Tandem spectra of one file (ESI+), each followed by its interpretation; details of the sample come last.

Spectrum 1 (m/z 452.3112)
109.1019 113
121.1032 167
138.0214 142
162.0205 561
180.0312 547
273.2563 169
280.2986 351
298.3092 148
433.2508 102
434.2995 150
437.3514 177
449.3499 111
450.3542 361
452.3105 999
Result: Best ion formula, uncertain: C22H47NO6P+. A better scan would help confirm this. Observed at 8.1 min.

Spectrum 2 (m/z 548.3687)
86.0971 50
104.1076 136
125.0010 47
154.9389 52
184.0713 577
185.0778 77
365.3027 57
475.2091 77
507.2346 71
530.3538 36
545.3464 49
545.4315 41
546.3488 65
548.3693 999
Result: A weak lead: LPC 20:2, C28H54NO7P, [M+H]+. (p = 0.52). Observed at 8.1 min.
Assigned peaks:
  548.3693 = precursor
  365.3027 = C23H41O3+
  184.0713 = C5H15NO4P+
  104.1076 = C5H14NO+
  86.0971 = C5H12N+

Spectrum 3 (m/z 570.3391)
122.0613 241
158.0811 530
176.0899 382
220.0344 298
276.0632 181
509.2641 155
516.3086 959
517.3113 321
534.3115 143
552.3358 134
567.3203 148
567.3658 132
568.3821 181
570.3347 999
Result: Mass differences fit 3 H2O to 516.3086. Formula: undetermined. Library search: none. Observed at 7.6 min.

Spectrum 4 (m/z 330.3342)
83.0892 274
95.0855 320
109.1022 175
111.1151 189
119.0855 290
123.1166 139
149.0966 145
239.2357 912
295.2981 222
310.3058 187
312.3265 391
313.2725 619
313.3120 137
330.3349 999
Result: Best ion formula, uncertain: C20H44NO2+. Observed at 8.1 min.

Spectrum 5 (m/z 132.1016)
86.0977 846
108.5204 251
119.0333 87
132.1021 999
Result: Composition C6H14NO2+; not identified further. A better scan would help confirm this. Observed at 7.8 min.

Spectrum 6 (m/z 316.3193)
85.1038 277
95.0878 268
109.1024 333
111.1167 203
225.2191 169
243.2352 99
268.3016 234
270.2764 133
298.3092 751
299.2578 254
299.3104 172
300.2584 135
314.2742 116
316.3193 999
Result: Composition C19H42NO2+; not identified further. Observed at 7.6 min.

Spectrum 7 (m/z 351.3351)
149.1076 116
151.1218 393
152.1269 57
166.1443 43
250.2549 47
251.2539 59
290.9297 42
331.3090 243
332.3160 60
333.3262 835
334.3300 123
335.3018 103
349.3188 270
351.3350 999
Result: Likely formula C22H42N2O ([M+H]+, ion C22H43N2O+). (p = 0.83). Observed at 7.7 min.
Assigned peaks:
  351.3350 = precursor
  335.3018 = C21H39N2O+ (CH4 lost)
  333.3262 = C22H41N2+ (H2O lost)
  151.1218 = C9H15N2+
  149.1076 = C9H13N2+

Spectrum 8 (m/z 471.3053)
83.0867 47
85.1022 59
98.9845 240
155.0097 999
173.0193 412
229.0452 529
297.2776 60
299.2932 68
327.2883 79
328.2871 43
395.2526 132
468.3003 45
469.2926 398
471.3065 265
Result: A weak lead: LPG O-16:0, C22H47O8P, [M+H]+. (p = 0.62). Observed at 8.0 min.
Assigned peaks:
  471.3065 = precursor
  395.2526 = C19H40O6P+ (C3H8O2 lost)
  327.2883 = C20H39O3+
  299.2932 = C19H39O2+
  297.2776 = C19H37O2+
  229.0452 = C6H14O7P+
  173.0193 = C3H10O6P+
  155.0097 = C3H8O5P+
  98.9845 = H4O4P+
  85.1022 = C6H13+

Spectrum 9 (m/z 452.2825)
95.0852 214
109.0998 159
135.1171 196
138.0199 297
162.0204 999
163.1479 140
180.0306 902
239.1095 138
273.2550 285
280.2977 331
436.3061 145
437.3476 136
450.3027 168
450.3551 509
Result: Tentatively CC(=O)NC(CS(=O)CC=C(C)CCC=C(C)CCC=C(C)CCC=C(C)C)C(=O)O (C25H41NO4S, [M+H]+). (p = 0.51). Observed at 8.1 min.
Assigned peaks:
  280.2977 = C19H38N+
  273.2550 = C20H33+
  239.1095 = C13H19O2S+
  180.0306 = C5H10NO4S+
  163.1479 = C12H19+
  162.0204 = C5H8NO3S+
  135.1171 = C10H15+
  109.0998 = C8H13+
  95.0852 = C7H11+
Chance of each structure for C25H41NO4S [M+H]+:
  CC(=O)NC(CS(=O)CC=C(C)CCC=C(C)CCC=C(C)CCC=C(C)C)C(=O)O 0.51
  none of these 0.49

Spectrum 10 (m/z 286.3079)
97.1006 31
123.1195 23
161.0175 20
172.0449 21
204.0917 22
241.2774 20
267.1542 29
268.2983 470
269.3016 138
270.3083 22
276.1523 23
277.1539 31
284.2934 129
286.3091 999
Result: A weak lead: SPB 18:0;O, C18H39NO, [M+H]+. (p = 0.59). Observed at 7.6 min.
Assigned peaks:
  286.3091 = precursor
  268.2983 = C18H38N+ (H2O lost)
  97.1006 = C7H13+

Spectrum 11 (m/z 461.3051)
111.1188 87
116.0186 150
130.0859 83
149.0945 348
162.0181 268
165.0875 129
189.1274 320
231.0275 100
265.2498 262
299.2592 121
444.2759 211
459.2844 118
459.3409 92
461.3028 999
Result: Formula: undetermined. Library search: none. Observed at 7.6 min.

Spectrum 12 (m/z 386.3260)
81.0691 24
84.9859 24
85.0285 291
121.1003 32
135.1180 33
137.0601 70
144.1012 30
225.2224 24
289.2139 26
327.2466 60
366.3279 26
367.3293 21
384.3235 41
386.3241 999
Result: Best ion formula, uncertain: C22H44NO4+. Likely class: Fatty Acyls. (p = 0.80). Observed at 7.5 min.
Assigned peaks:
  386.3241 = precursor
  144.1012 = C7H14NO2+
  137.0601 = C8H9O2+
  121.1003 = C9H13+
  85.0285 = C4H5O2+
  81.0691 = C6H9+

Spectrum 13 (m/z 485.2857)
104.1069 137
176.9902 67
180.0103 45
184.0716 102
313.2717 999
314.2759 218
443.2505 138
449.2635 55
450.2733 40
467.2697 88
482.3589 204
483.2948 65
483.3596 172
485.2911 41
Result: Probably LPG 16:0, C22H45O9P, as [M+H]+. (p = 0.74). Observed at 7.9 min.
Assigned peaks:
  485.2911 = precursor
  449.2635 = C22H42O7P+ (2 H2O lost)
  313.2717 = C19H37O3+

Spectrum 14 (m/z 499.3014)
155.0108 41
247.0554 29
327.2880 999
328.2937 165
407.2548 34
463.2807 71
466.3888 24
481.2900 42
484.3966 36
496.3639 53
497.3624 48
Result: A weak lead: LPG 17:0, C23H47O9P, [M+H]+. (p = 0.92). Observed at 8.2 min.
Assigned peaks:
  481.2900 = C23H46O8P+ (H2O lost)
  463.2807 = C23H44O7P+ (2 H2O lost)
  327.2880 = C20H39O3+

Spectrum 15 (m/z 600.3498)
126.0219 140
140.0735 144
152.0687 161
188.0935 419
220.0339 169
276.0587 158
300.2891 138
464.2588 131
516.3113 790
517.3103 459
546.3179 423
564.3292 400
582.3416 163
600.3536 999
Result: Mass differences fit H2O to 582.3416, 2 H2O to 564.3292, 3 H2O to 546.3179. Formula: undetermined. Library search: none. Observed at 7.5 min.

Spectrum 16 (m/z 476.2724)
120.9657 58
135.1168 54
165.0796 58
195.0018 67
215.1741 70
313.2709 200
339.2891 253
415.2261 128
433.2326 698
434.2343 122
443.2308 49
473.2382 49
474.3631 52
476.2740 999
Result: Probably LPE 16:0, C21H44NO7P, as [M+Na]+. (p = 0.75). Observed at 7.5 min.
Assigned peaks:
  476.2740 = precursor
  433.2326 = C19H39NaO7P+ (C2H5N lost)
  313.2709 = C19H37O3+
  195.0018 = C3H9NaO6P+
  135.1168 = C10H15+

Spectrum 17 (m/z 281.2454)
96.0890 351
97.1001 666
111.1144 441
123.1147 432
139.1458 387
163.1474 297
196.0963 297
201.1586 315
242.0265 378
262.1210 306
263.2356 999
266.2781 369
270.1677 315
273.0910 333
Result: Composition C18H33O2+; not identified further. Much of the strong signal is not assigned to this ion. Observed at 7.9 min.

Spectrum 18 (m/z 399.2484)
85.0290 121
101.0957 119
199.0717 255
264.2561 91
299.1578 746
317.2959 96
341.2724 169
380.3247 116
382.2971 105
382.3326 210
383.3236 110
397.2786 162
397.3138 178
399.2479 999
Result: Best ion formula, uncertain: C18H40O7P+. Observed at 7.9 min.

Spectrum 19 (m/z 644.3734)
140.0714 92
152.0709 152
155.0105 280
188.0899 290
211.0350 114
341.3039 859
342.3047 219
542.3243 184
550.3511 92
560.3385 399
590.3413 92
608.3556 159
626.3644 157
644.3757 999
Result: Best ion formula, uncertain: C29H59NO12P+. (p = 0.81). Observed at 8.0 min.
Assigned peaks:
  644.3757 = precursor
  626.3644 = C29H57NO11P+ (H2O lost)
  608.3556 = C29H55NO10P+ (2 H2O lost)
  590.3413 = C29H53NO9P+ (3 H2O lost)
  550.3511 = C27H53NO8P+ (C2H6O4 lost)
  542.3243 = C28H49NO7P+
  341.3039 = C21H41O3+
  211.0350 = C6H12O6P+
  188.0899 = C8H14NO4+
  155.0105 = C3H8O5P+
  152.0709 = C8H10NO2+
  140.0714 = C7H10NO2+
Chance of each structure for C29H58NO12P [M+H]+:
  CCCCCCCCCCCCCCCCCC(=O)OCC(O)COP(=O)(O)OCCNCC1(O)OCC(O)C(O)C1O 0.20
  CCCCCCCCCCCCCCCCCC(=O)OC(CO)COP(=O)(O)OCCNCC1(O)OCC(O)C(O)C1O 0.17
  none of these 0.63

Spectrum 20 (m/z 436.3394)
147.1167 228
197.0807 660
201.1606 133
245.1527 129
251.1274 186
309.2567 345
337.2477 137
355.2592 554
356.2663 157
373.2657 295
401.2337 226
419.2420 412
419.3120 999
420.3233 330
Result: Best ion formula, uncertain: C26H46NO4+. (p = 0.82). Observed at 8.1 min.
Assigned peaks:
  419.3120 = C26H43O4+ (NH3 lost)
  355.2592 = C24H35O2+ (C2H11NO2 lost)
  309.2567 = C23H33+
  251.1274 = C14H19O4+
  197.0807 = C10H13O4+
  147.1167 = C11H15+

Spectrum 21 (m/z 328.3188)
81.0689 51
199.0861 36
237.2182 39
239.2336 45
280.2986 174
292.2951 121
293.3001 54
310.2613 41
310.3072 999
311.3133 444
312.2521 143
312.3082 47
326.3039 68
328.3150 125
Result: Likely formula C20H41NO2 ([M+H]+, ion C20H42NO2+). (p = 0.84). Observed at 7.8 min.
Assigned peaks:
  310.3072 = C20H40NO+ (H2O lost)
  280.2986 = C19H38N+ (CH4O2 lost)
  81.0689 = C6H9+

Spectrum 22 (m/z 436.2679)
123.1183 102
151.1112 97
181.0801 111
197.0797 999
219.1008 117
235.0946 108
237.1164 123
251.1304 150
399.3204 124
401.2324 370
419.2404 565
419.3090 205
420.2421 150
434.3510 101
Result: Best ion formula, uncertain: C24H38NO6+. (p = 0.60). Observed at 8.0 min.
Assigned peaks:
  419.2404 = C24H35O6+ (NH3 lost)
  401.2324 = C24H33O5+ (H2O + NH3 lost)
  235.0946 = C13H15O4+
  219.1008 = C13H15O3+
  197.0797 = C10H13O4+
  151.1112 = C10H15O+

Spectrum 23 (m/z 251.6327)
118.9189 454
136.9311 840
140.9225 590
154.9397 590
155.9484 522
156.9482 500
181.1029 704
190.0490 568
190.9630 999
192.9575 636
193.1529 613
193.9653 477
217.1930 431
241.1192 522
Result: Reads as inorganic or metal-containing ion. A better scan would help confirm this. (p = 0.65). Observed at 7.9 min.

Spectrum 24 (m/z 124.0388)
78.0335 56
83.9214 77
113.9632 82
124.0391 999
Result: Best ion formula, uncertain: C6H6NO2+. Observed at 7.8 min.

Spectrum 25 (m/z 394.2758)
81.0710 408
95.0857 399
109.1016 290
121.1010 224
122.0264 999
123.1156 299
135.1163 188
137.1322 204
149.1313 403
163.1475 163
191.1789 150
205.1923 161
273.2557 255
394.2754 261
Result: Tentatively S-geranylgeranyl-cysteine, CC(C)=CCCC(C)=CCCC(C)=CCCC(C)=CCSCC(N)C(=O)O (C23H39NO2S, [M+H]+). Likely class: Prenol lipids. (p = 0.56). Observed at 7.6 min.
Assigned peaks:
  394.2754 = precursor
  273.2557 = C20H33+
  191.1789 = C14H23+
  163.1475 = C12H19+
  149.1313 = C11H17+
  137.1322 = C10H17+
  135.1163 = C10H15+
  123.1156 = C9H15+
  122.0264 = C3H8NO2S+
  121.1010 = C9H13+
  109.1016 = C8H13+
  95.0857 = C7H11+
Chance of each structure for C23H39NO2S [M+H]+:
  S-geranylgeranyl-cysteine, CC(C)=CCCC(C)=CCCC(C)=CCCC(C)=CCSCC(N)C(=O)O 0.56
  CC(C)=CCCC(C)=CCC(C=C(C)CCC=C(C)C)SCC(N)C(=O)O 0.06
  CC(C)=CCCC(C)=CCCC(C)=CCCC(C)=CCNC(CS)C(=O)O 0.05
  CC(C)=CCCC(C)=CCCC(C)=CCCC(C)=CCOC(=O)C(N)CS 0.03
  none of these 0.30

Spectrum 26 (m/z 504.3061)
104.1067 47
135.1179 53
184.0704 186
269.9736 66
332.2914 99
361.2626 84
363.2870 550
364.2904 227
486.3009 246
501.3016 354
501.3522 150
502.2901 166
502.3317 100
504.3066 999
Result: Composition C25H47NO7P+; not identified further. Observed at 7.5 min.

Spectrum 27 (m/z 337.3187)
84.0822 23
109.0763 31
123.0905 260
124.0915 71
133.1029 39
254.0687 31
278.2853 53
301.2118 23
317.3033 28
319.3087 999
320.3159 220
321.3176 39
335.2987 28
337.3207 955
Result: Best ion formula, uncertain: C21H41N2O+. A better scan would help confirm this. (p = 0.81). Observed at 7.9 min.
Assigned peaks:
  337.3207 = precursor
  319.3087 = C21H39N2+ (H2O lost)
  278.2853 = C19H36N+ (C2H5NO lost)
  123.0905 = C7H11N2+
Chance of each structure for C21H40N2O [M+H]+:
  18-(4,5-dihydro-1H-imidazol-2-yl)octadec-17-en-2-ol, CC(O)CCCCCCCCCCCCCCC=CC1=NCCN1 0.07
  18-(4,5-dihydro-1H-imidazol-2-yl)octadec-16-en-2-ol, CC(O)CCCCCCCCCCCCCC=CCC1=NCCN1 0.03
  none of these 0.90

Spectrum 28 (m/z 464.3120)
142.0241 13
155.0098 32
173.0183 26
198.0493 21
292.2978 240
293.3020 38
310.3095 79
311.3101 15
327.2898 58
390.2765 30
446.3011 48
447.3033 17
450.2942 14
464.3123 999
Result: A weak lead: LPE O-18:2, C23H46NO6P, [M+H]+. (p = 0.56). Observed at 7.9 min.
Assigned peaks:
  464.3123 = precursor
  450.2942 = C22H45NO6P+ (CH2 lost)
  446.3011 = C23H45NO5P+ (H2O lost)
  390.2765 = C20H41NO4P+ (C3H6O2 lost)
  327.2898 = C20H39O3+
  310.3095 = C20H40NO+
  292.2978 = C20H38N+
  155.0098 = C3H8O5P+

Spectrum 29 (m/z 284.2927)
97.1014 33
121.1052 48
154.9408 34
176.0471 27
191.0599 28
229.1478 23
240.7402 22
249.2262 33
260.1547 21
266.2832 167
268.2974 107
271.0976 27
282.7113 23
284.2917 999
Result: Likely formula C18H37NO ([M+H]+, ion C18H38NO+). Observed at 7.8 min.

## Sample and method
Species: Mus musculus
MS platform: maXis
Sample: extract: ethanol-water (9:1); material: feces; antibiotics: none; strain: FVB; health: FVB, NASH driven HCC; time: 5 months; treatment: high-fat diet; method: reverse phase C18, ESI positive, maXis Impact HD
Study: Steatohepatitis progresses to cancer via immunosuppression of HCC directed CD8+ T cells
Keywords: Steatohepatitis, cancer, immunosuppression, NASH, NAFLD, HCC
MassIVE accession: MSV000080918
